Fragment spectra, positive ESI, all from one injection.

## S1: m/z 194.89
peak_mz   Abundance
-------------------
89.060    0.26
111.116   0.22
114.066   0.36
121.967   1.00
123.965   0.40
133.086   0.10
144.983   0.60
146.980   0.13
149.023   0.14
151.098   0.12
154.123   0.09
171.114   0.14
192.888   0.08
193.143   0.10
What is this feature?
Reads as inorganic or metal-containing ion. Confidence 0.80. RT 56 s.

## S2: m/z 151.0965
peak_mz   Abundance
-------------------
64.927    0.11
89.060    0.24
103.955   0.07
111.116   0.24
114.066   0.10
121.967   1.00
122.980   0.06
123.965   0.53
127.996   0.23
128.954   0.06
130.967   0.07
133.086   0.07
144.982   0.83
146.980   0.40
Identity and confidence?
Low-mass fragments fit 133.086 C6H13O3+, 89.060 C4H9O2+. Possible markers: 89.060 (polyethylene glycol unit). RT 101 s.

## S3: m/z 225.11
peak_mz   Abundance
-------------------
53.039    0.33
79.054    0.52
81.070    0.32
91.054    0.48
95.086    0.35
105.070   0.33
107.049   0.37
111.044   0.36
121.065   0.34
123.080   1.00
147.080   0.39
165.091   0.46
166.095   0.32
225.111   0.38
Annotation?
Low-mass fragments fit 121.065 C8H9O+, 107.049 C7H7O+, 95.086 C7H11+, 81.070 C6H9+, 53.039 C4H5+. RT 233 s.

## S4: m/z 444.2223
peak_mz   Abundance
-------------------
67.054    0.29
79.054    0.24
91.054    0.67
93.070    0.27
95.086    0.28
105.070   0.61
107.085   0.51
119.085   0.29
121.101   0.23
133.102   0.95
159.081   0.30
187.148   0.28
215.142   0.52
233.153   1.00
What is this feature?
Low-mass fragments fit 133.102 C10H13+, 121.101 C9H13+, 119.085 C9H11+, 107.085 C8H11+, 105.070 C8H9+, 95.086 C7H11+, 93.070 C7H9+, 91.054 C7H7+, 79.054 C6H7+, 67.054 C5H7+. Possible markers: 91.054 (benzyl or tropylium). RT 245 s.

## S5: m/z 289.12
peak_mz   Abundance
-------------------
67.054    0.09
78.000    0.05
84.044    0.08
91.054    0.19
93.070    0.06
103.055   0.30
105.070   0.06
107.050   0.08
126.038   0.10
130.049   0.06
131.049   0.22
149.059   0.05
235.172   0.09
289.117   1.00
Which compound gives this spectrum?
Low-mass fragments fit 105.070 C8H9+, 103.055 C8H7+, 93.070 C7H9+, 91.054 C7H7+, 84.044 C4H6NO+, 67.054 C5H7+. Possible markers: 91.054 (benzyl or tropylium), 84.044 (glutamate or glutamine fragment). RT 253 s.

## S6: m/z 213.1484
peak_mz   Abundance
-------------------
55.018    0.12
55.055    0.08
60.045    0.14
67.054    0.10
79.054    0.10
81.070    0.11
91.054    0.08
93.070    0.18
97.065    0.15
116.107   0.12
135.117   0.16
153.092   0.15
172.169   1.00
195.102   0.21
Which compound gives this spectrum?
Low-mass fragments fit 135.117 C10H15+, 97.065 C6H9O+, 93.070 C7H9+, 81.070 C6H9+, 79.054 C6H7+, 67.054 C5H7+, 55.055 C4H7+, 55.018 C3H3O+. RT 255 s.

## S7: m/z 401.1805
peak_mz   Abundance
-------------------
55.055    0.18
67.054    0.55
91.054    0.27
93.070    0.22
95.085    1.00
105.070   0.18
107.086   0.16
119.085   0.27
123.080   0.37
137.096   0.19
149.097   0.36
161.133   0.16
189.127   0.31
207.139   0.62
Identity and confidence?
Low-mass fragments fit 161.133 C12H17+, 123.080 C8H11O+, 119.085 C9H11+, 107.086 C8H11+, 105.070 C8H9+, 95.085 C7H11+, 93.070 C7H9+, 91.054 C7H7+, 67.054 C5H7+, 55.055 C4H7+. Possible markers: 91.054 (benzyl or tropylium). RT 261 s.

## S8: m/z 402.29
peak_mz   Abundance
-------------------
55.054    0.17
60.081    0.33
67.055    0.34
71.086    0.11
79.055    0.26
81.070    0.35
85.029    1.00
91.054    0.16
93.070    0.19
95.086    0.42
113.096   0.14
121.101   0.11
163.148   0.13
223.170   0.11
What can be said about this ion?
Low-mass fragments fit 163.148 C12H19+, 121.101 C9H13+, 113.096 C7H13O+, 95.086 C7H11+, 93.070 C7H9+, 91.054 C7H7+, 85.029 C4H5O2+, 81.070 C6H9+, 79.055 C6H7+, 71.086 C5H11+, 67.055 C5H7+, 60.081 C3H10N+, 55.054 C4H7+. Possible markers: 91.054 (benzyl or tropylium), 85.029 (the acylcarnitine marker). RT 261 s.

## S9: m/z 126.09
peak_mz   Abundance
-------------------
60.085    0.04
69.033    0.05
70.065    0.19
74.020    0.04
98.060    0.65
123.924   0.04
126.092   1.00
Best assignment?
Low-mass fragments fit 98.060 C5H8NO+, 70.065 C4H8N+, 69.033 C4H5O+. Possible markers: 70.065 (proline immonium). RT 266 s.

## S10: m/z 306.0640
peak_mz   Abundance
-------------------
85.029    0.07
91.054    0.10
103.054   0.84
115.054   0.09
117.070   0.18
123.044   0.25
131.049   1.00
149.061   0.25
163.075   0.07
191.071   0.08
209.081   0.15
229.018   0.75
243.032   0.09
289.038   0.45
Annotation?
Low-mass fragments fit 123.044 C7H7O2+, 117.070 C9H9+, 115.054 C9H7+, 103.054 C8H7+, 91.054 C7H7+, 85.029 C4H5O2+. RT 267 s.

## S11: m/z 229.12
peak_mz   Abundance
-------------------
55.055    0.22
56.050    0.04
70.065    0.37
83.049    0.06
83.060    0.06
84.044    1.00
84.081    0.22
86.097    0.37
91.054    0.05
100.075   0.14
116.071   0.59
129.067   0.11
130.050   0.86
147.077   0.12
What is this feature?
Low-mass fragments fit 147.077 C5H11N2O3+, 130.050 C5H8NO3+, 116.071 C5H10NO2+, 100.075 C5H10NO+, 91.054 C7H7+, 86.097 C5H12N+, 84.081 C5H10N+, 84.044 C4H6NO+, 83.060 C4H7N2+, 83.049 C5H7O+, 70.065 C4H8N+, 55.055 C4H7+. Possible markers: 86.097 (leucine or isoleucine immonium), 84.081 (lysine or pipecolate immonium), 84.044 (glutamate or glutamine fragment). RT 271 s.

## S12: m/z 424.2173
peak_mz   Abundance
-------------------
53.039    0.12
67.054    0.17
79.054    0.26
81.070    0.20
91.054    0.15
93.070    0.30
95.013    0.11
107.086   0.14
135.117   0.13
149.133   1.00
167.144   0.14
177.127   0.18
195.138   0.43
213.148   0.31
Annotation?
Low-mass fragments fit 135.117 C10H15+, 107.086 C8H11+, 95.013 C5H3O2+, 93.070 C7H9+, 91.054 C7H7+, 81.070 C6H9+, 79.054 C6H7+, 67.054 C5H7+, 53.039 C4H5+. RT 272 s.

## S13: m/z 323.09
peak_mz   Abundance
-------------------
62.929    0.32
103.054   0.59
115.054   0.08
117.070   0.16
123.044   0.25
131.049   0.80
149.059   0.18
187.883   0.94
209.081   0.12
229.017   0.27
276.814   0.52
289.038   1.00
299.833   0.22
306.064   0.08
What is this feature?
Low-mass fragments fit 131.049 C9H7O+, 123.044 C7H7O2+, 117.070 C9H9+, 115.054 C9H7+, 103.054 C8H7+. RT 284 s.

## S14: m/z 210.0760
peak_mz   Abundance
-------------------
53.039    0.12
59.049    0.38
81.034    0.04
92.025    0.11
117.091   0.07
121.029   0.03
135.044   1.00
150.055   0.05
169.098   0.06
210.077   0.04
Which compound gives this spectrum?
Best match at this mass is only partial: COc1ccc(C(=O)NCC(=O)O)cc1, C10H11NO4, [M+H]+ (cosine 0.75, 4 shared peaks). Low-mass fragments fit 59.049 C3H7O+, 53.039 C4H5+. RT 292 s.

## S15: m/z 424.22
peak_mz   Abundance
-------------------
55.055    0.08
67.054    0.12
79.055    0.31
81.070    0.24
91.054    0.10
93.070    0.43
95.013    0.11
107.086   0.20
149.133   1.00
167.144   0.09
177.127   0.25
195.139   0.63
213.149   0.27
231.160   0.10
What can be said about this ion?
Low-mass fragments fit 107.086 C8H11+, 95.013 C5H3O2+, 93.070 C7H9+, 91.054 C7H7+, 81.070 C6H9+, 79.055 C6H7+, 67.054 C5H7+, 55.055 C4H7+. RT 305 s.

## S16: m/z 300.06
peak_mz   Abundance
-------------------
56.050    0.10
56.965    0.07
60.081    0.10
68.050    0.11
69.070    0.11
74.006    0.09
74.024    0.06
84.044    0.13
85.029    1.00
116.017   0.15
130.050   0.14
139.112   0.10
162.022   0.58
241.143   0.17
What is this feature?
Low-mass fragments fit 130.050 C5H8NO3+, 85.029 C4H5O2+, 84.044 C4H6NO+, 74.024 C2H4NO2+, 69.070 C5H9+, 68.050 C4H6N+, 60.081 C3H10N+, 56.050 C3H6N+. Possible markers: 85.029 (the acylcarnitine marker). RT 306 s.

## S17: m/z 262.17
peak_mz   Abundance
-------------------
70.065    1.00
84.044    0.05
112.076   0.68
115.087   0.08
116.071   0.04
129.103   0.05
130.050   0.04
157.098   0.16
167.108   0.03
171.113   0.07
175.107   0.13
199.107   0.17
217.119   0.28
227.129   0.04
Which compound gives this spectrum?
Low-mass fragments fit 129.103 C6H13N2O+, 115.087 C5H11N2O+. RT 308 s.

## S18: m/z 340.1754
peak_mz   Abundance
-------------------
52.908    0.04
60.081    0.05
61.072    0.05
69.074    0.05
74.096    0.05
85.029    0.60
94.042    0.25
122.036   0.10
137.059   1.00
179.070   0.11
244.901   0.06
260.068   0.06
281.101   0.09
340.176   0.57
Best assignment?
Low-mass fragments fit 85.029 C4H5O2+, 74.096 C4H12N+, 60.081 C3H10N+. Possible markers: 85.029 (the acylcarnitine marker). RT 321 s.

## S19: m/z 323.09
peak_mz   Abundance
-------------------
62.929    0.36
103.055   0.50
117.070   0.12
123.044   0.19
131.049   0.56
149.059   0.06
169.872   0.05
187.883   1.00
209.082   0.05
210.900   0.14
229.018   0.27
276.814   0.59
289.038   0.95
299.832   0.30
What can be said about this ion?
Low-mass fragments fit 123.044 C7H7O2+, 117.070 C9H9+, 103.055 C8H7+. RT 336 s.

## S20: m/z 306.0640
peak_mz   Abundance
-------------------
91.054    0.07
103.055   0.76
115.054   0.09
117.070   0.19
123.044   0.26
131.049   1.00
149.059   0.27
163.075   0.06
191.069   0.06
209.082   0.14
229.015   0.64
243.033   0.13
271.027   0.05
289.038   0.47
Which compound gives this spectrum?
Low-mass fragments fit 123.044 C7H7O2+, 117.070 C9H9+, 115.054 C9H7+, 103.055 C8H7+, 91.054 C7H7+. RT 348 s.

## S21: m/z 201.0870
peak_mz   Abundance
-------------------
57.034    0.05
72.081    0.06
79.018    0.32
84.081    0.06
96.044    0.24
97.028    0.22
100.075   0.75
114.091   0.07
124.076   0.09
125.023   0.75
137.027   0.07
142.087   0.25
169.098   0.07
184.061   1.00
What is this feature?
Low-mass fragments fit 169.098 C8H13N2O2+, 142.087 C7H12NO2+, 124.076 C7H10NO+, 114.091 C6H12NO+, 100.075 C5H10NO+, 97.028 C5H5O2+, 96.044 C5H6NO+, 84.081 C5H10N+, 79.018 C5H3O+, 72.081 C4H10N+, 57.034 C3H5O+. RT 357 s.

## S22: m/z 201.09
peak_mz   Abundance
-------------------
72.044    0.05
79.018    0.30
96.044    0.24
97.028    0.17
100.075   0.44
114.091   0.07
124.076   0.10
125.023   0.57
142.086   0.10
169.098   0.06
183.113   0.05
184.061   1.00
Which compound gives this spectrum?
Low-mass fragments fit 124.076 C7H10NO+, 97.028 C5H5O2+, 79.018 C5H3O+. RT 374 s.

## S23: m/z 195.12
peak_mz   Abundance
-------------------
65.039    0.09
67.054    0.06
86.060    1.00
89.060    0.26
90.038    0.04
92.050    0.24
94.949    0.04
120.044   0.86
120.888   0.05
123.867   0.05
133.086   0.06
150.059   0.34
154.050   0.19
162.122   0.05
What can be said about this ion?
Low-mass fragments fit 67.054 C5H7+, 65.039 C5H5+. RT 393 s.

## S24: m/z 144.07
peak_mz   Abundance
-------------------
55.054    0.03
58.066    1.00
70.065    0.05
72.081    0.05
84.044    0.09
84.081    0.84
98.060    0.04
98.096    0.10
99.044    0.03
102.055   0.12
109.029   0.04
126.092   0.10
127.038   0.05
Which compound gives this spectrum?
Low-mass fragments fit 98.096 C6H12N+, 84.081 C5H10N+, 72.081 C4H10N+. Possible markers: 84.081 (lysine or pipecolate immonium). RT 409 s.

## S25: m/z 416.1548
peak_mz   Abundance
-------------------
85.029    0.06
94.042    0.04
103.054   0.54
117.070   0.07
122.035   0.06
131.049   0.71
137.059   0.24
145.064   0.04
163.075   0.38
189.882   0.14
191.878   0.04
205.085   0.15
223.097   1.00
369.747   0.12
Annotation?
Low-mass fragments fit 117.070 C9H9+, 103.054 C8H7+, 85.029 C4H5O2+. RT 435 s.

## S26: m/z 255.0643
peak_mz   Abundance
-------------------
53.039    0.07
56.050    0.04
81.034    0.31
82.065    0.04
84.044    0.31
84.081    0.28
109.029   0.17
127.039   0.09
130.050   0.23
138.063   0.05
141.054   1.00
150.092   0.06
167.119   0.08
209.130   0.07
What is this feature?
Low-mass fragments fit 150.092 C9H12NO+, 141.054 C7H9O3+, 130.050 C5H8NO3+, 127.039 C6H7O3+, 109.029 C6H5O2+, 84.081 C5H10N+, 84.044 C4H6NO+, 81.034 C5H5O+, 53.039 C4H5+. Possible markers: 84.081 (lysine or pipecolate immonium), 84.044 (glutamate or glutamine fragment). RT 436 s.

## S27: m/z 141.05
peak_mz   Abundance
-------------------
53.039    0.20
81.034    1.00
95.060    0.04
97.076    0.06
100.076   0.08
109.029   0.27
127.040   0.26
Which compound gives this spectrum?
Low-mass fragments fit 53.039 C4H5+. RT 437 s.

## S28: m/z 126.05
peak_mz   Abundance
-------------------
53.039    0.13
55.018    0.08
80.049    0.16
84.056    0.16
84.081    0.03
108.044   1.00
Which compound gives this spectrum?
Low-mass fragments fit 53.039 C4H5+. RT 443 s.

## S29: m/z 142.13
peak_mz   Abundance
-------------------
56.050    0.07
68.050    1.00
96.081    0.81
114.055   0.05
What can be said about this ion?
No annotation. RT 465 s.

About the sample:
Source: Homo sapiens
Mass spectrometer: Q Exactive
Material: urine
Smoking: NonSmoker
Clinical group: resistant hypertension patients
Extract: chloroform/methanol/water (1:3:1)
Method: pHILIC, Q Exactive, positive mode MS/MS
Project: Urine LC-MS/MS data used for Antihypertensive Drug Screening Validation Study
